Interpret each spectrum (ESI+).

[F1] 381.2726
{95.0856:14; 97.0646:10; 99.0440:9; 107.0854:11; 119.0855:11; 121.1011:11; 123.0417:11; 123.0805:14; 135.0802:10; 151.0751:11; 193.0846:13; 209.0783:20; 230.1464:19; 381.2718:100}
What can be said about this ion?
C19H38N2NaO4+; most likely C19H38N2O4 as [M+Na]+. No structure assigned. Another ion of the same compound would help confirm this. Confidence 0.80. Eluted at 544 s.
Peak assignments: 95.0856 C7H11+; 97.0646 C6H9O+; 99.0440 C5H7O2+; 107.0854 C8H11+; 119.0855 C9H11+; 121.1011 C9H13+; 123.0417 C5H8NaO2+; 135.0802 C9H11O+; 151.0751 C9H11O2+; 193.0846 C9H14NaO3+; 209.0783 C9H14NaO4+; 381.2718 C19H38N2NaO4+ precursor

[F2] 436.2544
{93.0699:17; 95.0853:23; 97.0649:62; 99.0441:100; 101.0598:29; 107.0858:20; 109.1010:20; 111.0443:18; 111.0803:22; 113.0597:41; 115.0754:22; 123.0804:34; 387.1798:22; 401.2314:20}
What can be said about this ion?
C20H38NO9+; most likely C20H34O9 as [M+NH4]+. No structure assigned. Confidence 0.84. Eluted at 558 s.
Peak assignments: 93.0699 C7H9+; 95.0853 C7H11+; 97.0649 C6H9O+; 99.0441 C5H7O2+; 101.0598 C5H9O2+; 107.0858 C8H11+; 109.1010 C8H13+; 111.0443 C6H7O2+; 111.0803 C7H11O+; 113.0597 C6H9O2+; 115.0754 C6H11O2+

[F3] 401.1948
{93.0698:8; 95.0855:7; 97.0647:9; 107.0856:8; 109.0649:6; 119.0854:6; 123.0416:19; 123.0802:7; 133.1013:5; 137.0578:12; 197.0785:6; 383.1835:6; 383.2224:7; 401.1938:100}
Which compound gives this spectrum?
C21H30NaO6+; most likely C21H30O6 as [M+Na]+. No structure assigned. Confidence 0.78. Eluted at 541 s.
Peak assignments: 93.0698 C7H9+; 95.0855 C7H11+; 97.0647 C6H9O+; 107.0856 C8H11+; 109.0649 C7H9O+; 119.0854 C9H11+; 123.0416 C5H8NaO2+; 133.1013 C10H13+; 137.0578 C6H10NaO2+; 197.0785 C8H14NaO4+; 383.1835 C21H28NaO5+ (loss of H2O); 401.1938 C21H30NaO6+ precursor

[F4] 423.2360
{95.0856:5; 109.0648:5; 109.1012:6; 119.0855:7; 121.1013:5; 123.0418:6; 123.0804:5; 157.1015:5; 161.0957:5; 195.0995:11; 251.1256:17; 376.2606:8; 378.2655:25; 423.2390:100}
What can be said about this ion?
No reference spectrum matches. No formula scored well. Low-mass fragments fit 161.0957 C11H13O+, 157.1015 C12H13+, 121.1013 C9H13+, 119.0855 C9H11+, 109.1012 C8H13+, 109.0648 C7H9O+, 95.0856 C7H11+. Eluted at 565 s.

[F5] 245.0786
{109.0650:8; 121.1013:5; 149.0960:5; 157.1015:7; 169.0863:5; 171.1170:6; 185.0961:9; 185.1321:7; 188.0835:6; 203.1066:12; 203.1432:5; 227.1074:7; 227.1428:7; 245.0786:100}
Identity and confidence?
Best ion formula, uncertain: C12H14NaO4+. Confidence 0.85. Eluted at 535 s.
Peak assignments: 109.0650 C7H9O+; 121.1013 C9H13+; 149.0960 C10H13O+ (loss of C2HNaO3); 169.0863 C9H13O3+ (loss of C3HNaO); 188.0835 C12H12O2+•; 245.0786 C12H14NaO4+ precursor

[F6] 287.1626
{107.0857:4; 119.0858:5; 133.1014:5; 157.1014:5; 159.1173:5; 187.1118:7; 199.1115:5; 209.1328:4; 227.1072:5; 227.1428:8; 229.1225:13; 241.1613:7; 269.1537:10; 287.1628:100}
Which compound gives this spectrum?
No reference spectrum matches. No formula scored well. Low-mass fragments fit 159.1173 C12H15+, 157.1014 C12H13+, 133.1014 C10H13+, 119.0858 C9H11+, 107.0857 C8H11+. Eluted at 570 s.

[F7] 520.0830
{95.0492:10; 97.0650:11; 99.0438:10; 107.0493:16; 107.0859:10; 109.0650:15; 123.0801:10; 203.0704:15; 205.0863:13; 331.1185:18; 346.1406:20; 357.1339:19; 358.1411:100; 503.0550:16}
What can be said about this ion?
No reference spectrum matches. No formula scored well. Low-mass fragments fit 109.0650 C7H9O+, 107.0859 C8H11+, 107.0493 C7H7O+, 99.0438 C5H7O2+, 97.0650 C6H9O+, 95.0492 C6H7O+. Eluted at 533 s.

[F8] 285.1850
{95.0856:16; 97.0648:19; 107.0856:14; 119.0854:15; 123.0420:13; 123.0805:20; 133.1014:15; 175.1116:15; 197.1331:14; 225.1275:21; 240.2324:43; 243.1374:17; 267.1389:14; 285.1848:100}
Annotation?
Ion formula C19H25O2+; adduct and structure open. Confidence 1.00. Eluted at 545 s.
Peak assignments: 95.0856 C7H11+; 97.0648 C6H9O+; 107.0856 C8H11+; 119.0854 C9H11+; 133.1014 C10H13+; 175.1116 C12H15O+; 197.1331 C15H17+ (loss of C4H8O2); 225.1275 C16H17O+ (loss of C3H8O); 243.1374 C16H19O2+ (loss of C3H6); 285.1848 C19H25O2+ precursor

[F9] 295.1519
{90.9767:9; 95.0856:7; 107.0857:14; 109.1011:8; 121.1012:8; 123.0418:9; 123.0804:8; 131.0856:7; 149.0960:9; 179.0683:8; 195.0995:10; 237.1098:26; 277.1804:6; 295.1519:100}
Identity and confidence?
C14H24NaO5+; most likely C14H24O5 as [M+Na]+. No structure assigned. A better scan would help confirm this. Confidence 0.71. Eluted at 550 s.
Peak assignments: 95.0856 C7H11+; 107.0857 C8H11+; 109.1011 C8H13+; 121.1012 C9H13+; 123.0418 C5H8NaO2+; 131.0856 C10H11+; 149.0960 C10H13O+; 179.0683 C8H12NaO3+; 195.0995 C9H16NaO3+; 237.1098 C11H18NaO4+ (loss of C3H6O); 295.1519 C14H24NaO5+ precursor

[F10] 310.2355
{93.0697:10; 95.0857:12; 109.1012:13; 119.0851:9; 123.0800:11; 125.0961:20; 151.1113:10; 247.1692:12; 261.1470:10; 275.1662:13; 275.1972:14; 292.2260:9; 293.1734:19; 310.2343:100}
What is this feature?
[M+Na]+ of C16H33NO3; a weak lead is Lauryl diethanolamide, CCCCCCCCCCCC(=O)N(CCO)CCO or something close to it. Another ion of the same compound would help confirm this. Confidence 0.51. Eluted at 551 s.
Peak assignments: 93.0697 C7H9+; 95.0857 C7H11+; 109.1012 C8H13+; 119.0851 C9H11+; 125.0961 C8H13O+; 151.1113 C10H15O+; 310.2343 C16H33NNaO3+ precursor

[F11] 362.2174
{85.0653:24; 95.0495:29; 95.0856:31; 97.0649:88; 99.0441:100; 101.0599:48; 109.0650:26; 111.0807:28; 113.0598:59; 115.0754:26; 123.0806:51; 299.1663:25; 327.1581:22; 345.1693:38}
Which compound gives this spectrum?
C17H32NO7+; most likely C17H28O7 as [M+NH4]+. No structure assigned. Confidence 0.81. Eluted at 553 s.
Peak assignments: 85.0653 C5H9O+; 95.0495 C6H7O+; 95.0856 C7H11+; 97.0649 C6H9O+; 99.0441 C5H7O2+; 101.0599 C5H9O2+; 109.0650 C7H9O+; 111.0807 C7H11O+; 113.0598 C6H9O2+; 115.0754 C6H11O2+

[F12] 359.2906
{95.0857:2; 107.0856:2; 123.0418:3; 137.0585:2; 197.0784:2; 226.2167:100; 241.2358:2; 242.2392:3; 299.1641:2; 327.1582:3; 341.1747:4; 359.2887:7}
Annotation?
C19H39N2O4+; most likely C19H38N2O4 as [M+H]+. No structure assigned. Confidence 0.82. Eluted at 543 s.
Peak assignments: 226.2167 C14H28NO+; 359.2887 C19H39N2O4+ precursor
Structure candidates for C19H38N2O4 [M+H]+, most likely first: CCCCCCCCCCCC(=O)NCCN(CCO)CCC(=O)O (0.19); CCCCCCCCCCCC(=O)NCCN(CCO)C(C)C(=O)O (0.06); something else (0.75)

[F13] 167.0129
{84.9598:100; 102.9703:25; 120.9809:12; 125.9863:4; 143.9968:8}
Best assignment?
Reads as inorganic or metal-containing ion. Confidence 0.80. Eluted at 531 s.

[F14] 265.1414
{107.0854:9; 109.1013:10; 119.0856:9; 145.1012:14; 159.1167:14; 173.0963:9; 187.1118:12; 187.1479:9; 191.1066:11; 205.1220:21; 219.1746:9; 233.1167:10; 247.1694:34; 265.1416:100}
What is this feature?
Best ion formula, uncertain: C13H22NaO4+. Confidence 0.68. Eluted at 537 s.
Peak assignments: 107.0854 C8H11+; 109.1013 C8H13+; 119.0856 C9H11+; 145.1012 C11H13+; 159.1167 C12H15+; 173.0963 C12H13O+ (loss of CH9NaO3); 187.1118 C13H15O+ (loss of H7NaO3); 191.1066 C12H15O2+ (loss of CH7NaO2); 205.1220 C13H17O2+ (loss of H5NaO2); 265.1416 C13H22NaO4+ precursor

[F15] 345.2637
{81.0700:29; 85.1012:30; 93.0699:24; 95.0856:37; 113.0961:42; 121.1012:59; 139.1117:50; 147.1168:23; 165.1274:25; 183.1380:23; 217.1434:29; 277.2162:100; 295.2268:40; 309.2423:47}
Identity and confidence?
Tentatively the lipid FA 18:1;O3 methyl ester (C19H36O5, [M+H]+). Confidence 0.54. Eluted at 576 s.
Peak assignments: 81.0700 C6H9+; 85.1012 C6H13+; 93.0699 C7H9+; 95.0856 C7H11+; 113.0961 C7H13O+; 121.1012 C9H13+; 139.1117 C9H15O+; 147.1168 C11H15+; 165.1274 C11H17O+; 183.1380 C11H19O2+; 217.1434 C11H21O4+; 277.2162 C18H29O2+ (loss of CH8O3); 295.2268 C18H31O3+ (loss of CH6O2); 309.2423 C19H33O3+ (loss of 2 H2O)

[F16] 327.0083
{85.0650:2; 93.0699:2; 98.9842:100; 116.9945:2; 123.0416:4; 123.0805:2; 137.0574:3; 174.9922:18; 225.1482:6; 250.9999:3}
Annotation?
Best ion formula, uncertain: C9H19Cl3O4P+. Confidence 0.80. Eluted at 561 s.
Structure candidates for C9H18Cl3O4P [M+H]+, most likely first: Tris(2-chloropropyl) phosphate, CC(Cl)COP(=O)(OCC(C)Cl)OCC(C)Cl (0.37); Tris(1-chloro-2-propyl)phosphate, CC(CCl)OP(=O)(OC(C)CCl)OC(C)CCl (0.17); bis(1-chloropropan-2-yl) 2-chloropropyl phosphate, CC(Cl)COP(=O)(OC(C)CCl)OC(C)CCl (0.06); 1-chloropropan-2-yl bis(2-chloropropyl) phosphate, CC(Cl)COP(=O)(OCC(C)Cl)OC(C)CCl (0.04); Tris(3-chloropropyl) phosphate, O=P(OCCCCl)(OCCCCl)OCCCCl (0.04); something else (0.32)

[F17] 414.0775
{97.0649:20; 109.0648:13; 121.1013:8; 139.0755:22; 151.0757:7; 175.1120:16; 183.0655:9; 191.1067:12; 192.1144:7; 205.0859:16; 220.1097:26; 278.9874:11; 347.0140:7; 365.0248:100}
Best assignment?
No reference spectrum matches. Tentative formulas, best first: C18H21ClNO6S+ (score 0.12, explains 97%). Low-mass fragments fit 151.0757 C9H11O2+, 139.0755 C8H11O2+, 121.1013 C9H13+, 109.0648 C7H9O+, 97.0649 C6H9O+. Eluted at 549 s.

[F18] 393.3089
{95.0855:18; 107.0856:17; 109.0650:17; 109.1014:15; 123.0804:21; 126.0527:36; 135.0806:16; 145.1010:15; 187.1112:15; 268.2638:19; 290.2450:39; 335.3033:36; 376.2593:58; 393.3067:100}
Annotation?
Ion formula C21H42N2NaO3+; adduct and structure open. Another ion of the same compound would help confirm this. Confidence 0.96. Eluted at 578 s.
Peak assignments: 95.0855 C7H11+; 107.0856 C8H11+; 109.0650 C7H9O+; 109.1014 C8H13+; 126.0527 C4H9NNaO2+; 135.0806 C9H11O+; 145.1010 C11H13+; 187.1112 C13H15O+; 268.2638 C17H34NO+; 290.2450 C17H33NNaO+; 335.3033 C19H40N2NaO+ (loss of C2H2O2); 393.3067 C21H42N2NaO3+ precursor

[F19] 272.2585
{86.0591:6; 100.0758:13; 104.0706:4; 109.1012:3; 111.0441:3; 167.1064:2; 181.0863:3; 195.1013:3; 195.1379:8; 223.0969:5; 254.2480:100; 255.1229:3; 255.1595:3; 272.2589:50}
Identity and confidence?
Best ion formula, uncertain: C16H34NO2+. A better scan would help confirm this. Confidence 0.80. Eluted at 543 s.
Peak assignments: 100.0758 C5H10NO+; 104.0706 C4H10NO2+; 254.2480 C16H32NO+ (loss of H2O); 272.2589 C16H34NO2+ precursor

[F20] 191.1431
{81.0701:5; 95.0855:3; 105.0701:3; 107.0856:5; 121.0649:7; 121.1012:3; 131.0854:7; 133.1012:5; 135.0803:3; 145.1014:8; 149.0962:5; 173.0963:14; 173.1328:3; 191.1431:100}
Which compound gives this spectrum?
Ion formula C13H19O+; adduct and structure open. Confidence 1.00. Eluted at 555 s.
Peak assignments: 81.0701 C6H9+; 95.0855 C7H11+ (loss of C6H8O); 105.0701 C8H9+ (loss of C5H10O); 107.0856 C8H11+ (loss of C5H8O); 121.0649 C8H9O+ (loss of C5H10); 121.1012 C9H13+ (loss of C4H6O); 131.0854 C10H11+ (loss of C3H8O); 133.1012 C10H13+ (loss of C3H6O); 135.0803 C9H11O+ (loss of C4H8); 145.1014 C11H13+ (loss of C2H6O); 149.0962 C10H13O+ (loss of C3H6); 173.1328 C13H17+ (loss of H2O); 191.1431 C13H19O+ precursor

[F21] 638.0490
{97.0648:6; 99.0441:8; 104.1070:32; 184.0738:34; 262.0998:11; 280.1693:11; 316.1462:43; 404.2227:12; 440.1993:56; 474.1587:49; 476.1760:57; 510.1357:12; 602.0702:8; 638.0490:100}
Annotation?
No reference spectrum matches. No formula scored well. Low-mass fragments fit 104.1070 C5H14NO+, 99.0441 C5H7O2+, 97.0648 C6H9O+. Eluted at 555 s.

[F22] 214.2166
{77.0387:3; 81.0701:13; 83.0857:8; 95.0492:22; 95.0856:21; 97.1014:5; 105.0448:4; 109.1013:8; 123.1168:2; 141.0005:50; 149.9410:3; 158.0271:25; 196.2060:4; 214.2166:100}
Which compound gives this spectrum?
Ion formula C13H28NO+; adduct and structure open. Eluted at 529 s.

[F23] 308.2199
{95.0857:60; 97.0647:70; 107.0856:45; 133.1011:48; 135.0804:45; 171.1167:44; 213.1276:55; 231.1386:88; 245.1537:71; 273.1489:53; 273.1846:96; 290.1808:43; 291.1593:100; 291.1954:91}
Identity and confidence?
Ion formula C16H31NNaO3+; adduct and structure open. Another ion of the same compound would help confirm this. Eluted at 557 s.

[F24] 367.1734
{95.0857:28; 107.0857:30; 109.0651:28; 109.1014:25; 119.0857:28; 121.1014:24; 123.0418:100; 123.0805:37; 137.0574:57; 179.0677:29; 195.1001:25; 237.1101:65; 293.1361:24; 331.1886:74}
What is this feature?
Best ion formula, uncertain: C17H28NaO7+. A better scan would help confirm this. Confidence 0.72. Eluted at 560 s.
Peak assignments: 95.0857 C7H11+; 107.0857 C8H11+; 109.0651 C7H9O+; 109.1014 C8H13+; 119.0857 C9H11+; 121.1014 C9H13+; 123.0418 C5H8NaO2+; 137.0574 C6H10NaO2+; 179.0677 C8H12NaO3+; 195.1001 C9H16NaO3+; 237.1101 C11H18NaO4+; 293.1361 C14H22NaO5+ (loss of C3H6O2)

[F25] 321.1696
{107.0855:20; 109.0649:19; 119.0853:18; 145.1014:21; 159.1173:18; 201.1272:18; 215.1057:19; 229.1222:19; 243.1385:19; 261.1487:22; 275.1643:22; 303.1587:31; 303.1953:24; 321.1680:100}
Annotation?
C18H25O5+; most likely C18H24O5 as [M+H]+. No structure assigned. Confidence 0.88. Eluted at 530 s.
Peak assignments: 107.0855 C8H11+; 109.0649 C7H9O+; 119.0853 C9H11+; 145.1014 C11H13+; 159.1173 C12H15+; 201.1272 C14H17O+; 229.1222 C15H17O2+ (loss of C3H8O3); 243.1385 C16H19O2+ (loss of C2H6O3); 261.1487 C16H21O3+ (loss of C2H4O2); 275.1643 C17H23O3+ (loss of CH2O2); 303.1587 C18H23O4+ (loss of H2O); 321.1680 C18H25O5+ precursor

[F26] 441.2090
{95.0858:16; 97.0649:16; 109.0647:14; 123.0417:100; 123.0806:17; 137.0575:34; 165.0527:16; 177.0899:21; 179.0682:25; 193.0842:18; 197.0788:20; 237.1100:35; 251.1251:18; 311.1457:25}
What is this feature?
C20H34NaO9+; most likely C20H34O9 as [M+Na]+. No structure assigned. Confidence 0.77. Eluted at 553 s.
Peak assignments: 95.0858 C7H11+; 97.0649 C6H9O+; 109.0647 C7H9O+; 123.0417 C5H8NaO2+; 137.0575 C6H10NaO2+; 165.0527 C7H10NaO3+; 179.0682 C8H12NaO3+; 193.0842 C9H14NaO3+; 197.0788 C8H14NaO4+; 237.1100 C11H18NaO4+; 251.1251 C12H20NaO4+; 311.1457 C14H24NaO6+

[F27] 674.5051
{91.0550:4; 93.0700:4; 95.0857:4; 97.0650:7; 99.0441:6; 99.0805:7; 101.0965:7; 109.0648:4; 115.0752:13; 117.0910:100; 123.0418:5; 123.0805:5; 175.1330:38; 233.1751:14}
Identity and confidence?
Tentatively PPG (11), CC(O)COC(C)COC(C)COC(C)COC(C)COC(C)COC(C)COC(C)COC(C)COC(C)COC(C)CO (C33H68O12, [M+NH4]+). Likely class: Organooxygen compounds. Confidence 0.70. Eluted at 574 s.
Peak assignments: 97.0650 C6H9O+; 99.0441 C5H7O2+; 99.0805 C6H11O+; 101.0965 C6H13O+; 109.0648 C7H9O+; 115.0752 C6H11O2+; 117.0910 C6H13O2+; 175.1330 C9H19O3+; 233.1751 C12H25O4+
Structure candidates for C33H68O12 [M+NH4]+, most likely first: PPG (11), CC(O)COC(C)COC(C)COC(C)COC(C)COC(C)COC(C)COC(C)COC(C)COC(C)COC(C)CO (0.70); something else (0.30)

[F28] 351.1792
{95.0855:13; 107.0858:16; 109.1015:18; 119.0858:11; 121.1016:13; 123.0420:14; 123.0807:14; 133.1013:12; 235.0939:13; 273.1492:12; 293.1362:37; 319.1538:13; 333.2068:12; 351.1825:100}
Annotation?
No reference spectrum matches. No formula scored well. Neutral losses: CH4O to 319.1538. Low-mass fragments fit 133.1013 C10H13+, 121.1016 C9H13+, 119.0858 C9H11+, 109.1015 C8H13+, 107.0858 C8H11+, 95.0855 C7H11+. Eluted at 554 s.

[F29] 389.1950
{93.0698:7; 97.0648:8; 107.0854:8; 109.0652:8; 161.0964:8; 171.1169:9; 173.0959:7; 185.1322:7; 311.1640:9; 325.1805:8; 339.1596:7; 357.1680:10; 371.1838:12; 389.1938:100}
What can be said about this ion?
Best ion formula, uncertain: C22H29O6+. A better scan would help confirm this. Confidence 0.80. Eluted at 532 s.
Peak assignments: 93.0698 C7H9+; 97.0648 C6H9O+; 107.0854 C8H11+; 109.0652 C7H9O+; 161.0964 C11H13O+; 171.1169 C13H15+; 173.0959 C12H13O+; 185.1322 C14H17+; 311.1640 C20H23O3+ (loss of C2H6O3); 325.1805 C21H25O3+ (loss of CH2O2 + H2O); 339.1596 C21H23O4+ (loss of CH6O2); 389.1938 C22H29O6+ precursor
Structure candidates for C22H28O6 [M+H]+, most likely first: Quassin, COC1=CC(C)C2CC3OC(=O)CC4C(C)=C(OC)C(=O)C(C2(C)C1=O)C34C (0.30); COC1=CC(C)C2CC3OC(=O)C=C4C(C)C5OCOC5C(C43C)C2(C)C1=O (0.15); COC(=O)C1CC(C)C(=O)C2C1(C)CCC1C(=O)OC(c3ccoc3)CC12C (0.04); something else (0.51)

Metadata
Source given for the study: environmental samples
MS platform: Q Exactive
Material: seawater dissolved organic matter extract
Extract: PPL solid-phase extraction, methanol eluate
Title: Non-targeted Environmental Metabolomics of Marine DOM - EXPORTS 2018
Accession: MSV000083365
